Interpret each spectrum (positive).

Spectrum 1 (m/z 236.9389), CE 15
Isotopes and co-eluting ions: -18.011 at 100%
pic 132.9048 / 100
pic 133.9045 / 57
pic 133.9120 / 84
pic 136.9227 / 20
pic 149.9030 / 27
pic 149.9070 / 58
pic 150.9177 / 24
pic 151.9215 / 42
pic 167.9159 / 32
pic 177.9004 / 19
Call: Likely inorganic or metal-containing ion. RT 875 s.

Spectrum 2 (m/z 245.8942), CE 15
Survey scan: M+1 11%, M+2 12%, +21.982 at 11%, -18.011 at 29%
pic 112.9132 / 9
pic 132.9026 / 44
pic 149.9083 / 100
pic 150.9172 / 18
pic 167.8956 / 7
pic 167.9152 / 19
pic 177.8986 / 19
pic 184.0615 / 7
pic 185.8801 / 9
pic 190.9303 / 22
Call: Likely inorganic or metal-containing ion. RT 879 s.

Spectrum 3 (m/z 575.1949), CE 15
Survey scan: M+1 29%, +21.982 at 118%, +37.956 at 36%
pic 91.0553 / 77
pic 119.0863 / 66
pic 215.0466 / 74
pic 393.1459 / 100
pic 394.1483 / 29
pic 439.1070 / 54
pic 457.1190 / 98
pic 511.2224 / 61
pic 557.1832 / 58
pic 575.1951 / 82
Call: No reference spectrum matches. Formula: undetermined. Neutral losses: H2O to 557.1832. Small ions: 119.0863 C9H11+, 91.0553 C7H7+. RT 804 s.

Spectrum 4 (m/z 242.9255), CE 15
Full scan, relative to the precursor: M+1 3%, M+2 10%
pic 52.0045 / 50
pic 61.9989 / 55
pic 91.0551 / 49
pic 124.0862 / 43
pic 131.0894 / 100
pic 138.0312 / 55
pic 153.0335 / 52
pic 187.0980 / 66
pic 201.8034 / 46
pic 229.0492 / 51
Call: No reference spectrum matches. Formula: undetermined. RT 804 s.

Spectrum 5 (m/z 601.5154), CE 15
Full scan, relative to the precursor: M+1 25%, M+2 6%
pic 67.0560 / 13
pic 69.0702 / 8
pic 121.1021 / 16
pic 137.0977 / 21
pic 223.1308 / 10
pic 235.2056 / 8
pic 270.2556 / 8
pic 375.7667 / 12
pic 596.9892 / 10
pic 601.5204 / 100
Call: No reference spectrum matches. Candidate ion formulas, none certain: C34H69N2O6+ 0.21. Small ions: 137.0977 C9H13O+, 121.1021 C9H13+, 69.0702 C5H9+, 67.0560 C5H7+. RT 781 s.

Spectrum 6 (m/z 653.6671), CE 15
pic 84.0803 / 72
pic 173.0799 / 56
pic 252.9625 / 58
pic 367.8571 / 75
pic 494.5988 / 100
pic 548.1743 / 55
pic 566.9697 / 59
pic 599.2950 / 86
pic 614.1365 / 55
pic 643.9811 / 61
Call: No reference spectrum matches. Formula: undetermined. Small ions: 84.0803 C5H10N+. The spectrum may be mixed. RT 817 s.

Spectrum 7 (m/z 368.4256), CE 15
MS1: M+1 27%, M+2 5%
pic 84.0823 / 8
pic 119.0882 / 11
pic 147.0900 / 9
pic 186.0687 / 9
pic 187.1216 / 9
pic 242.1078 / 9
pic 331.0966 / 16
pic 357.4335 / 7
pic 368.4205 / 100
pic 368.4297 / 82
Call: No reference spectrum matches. Formula: undetermined. Small ions: 84.0823 C5H10N+. RT 773 s.

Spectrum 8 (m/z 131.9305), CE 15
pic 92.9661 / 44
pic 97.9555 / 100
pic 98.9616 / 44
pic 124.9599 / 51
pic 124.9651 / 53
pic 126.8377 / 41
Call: Likely inorganic or metal-containing ion. The spectrum may be mixed. RT 822 s.

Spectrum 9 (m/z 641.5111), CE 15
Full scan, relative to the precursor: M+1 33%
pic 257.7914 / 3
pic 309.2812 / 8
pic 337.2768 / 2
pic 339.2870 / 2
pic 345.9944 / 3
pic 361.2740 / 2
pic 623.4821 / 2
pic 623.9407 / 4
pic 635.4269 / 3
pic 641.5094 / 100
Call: Best ion formula, uncertain: C39H70NaO5+. This scan alone may not settle the call. RT 787 s.

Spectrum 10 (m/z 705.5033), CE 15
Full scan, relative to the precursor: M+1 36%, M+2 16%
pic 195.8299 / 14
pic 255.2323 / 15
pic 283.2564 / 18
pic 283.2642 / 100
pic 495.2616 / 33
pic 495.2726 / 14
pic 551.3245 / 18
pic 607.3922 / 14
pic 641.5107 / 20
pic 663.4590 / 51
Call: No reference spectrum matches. Formula: undetermined. Neutral losses: C3H6 to 663.4590. RT 790 s.

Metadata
MS platform: Waters SYNAPT G2-S
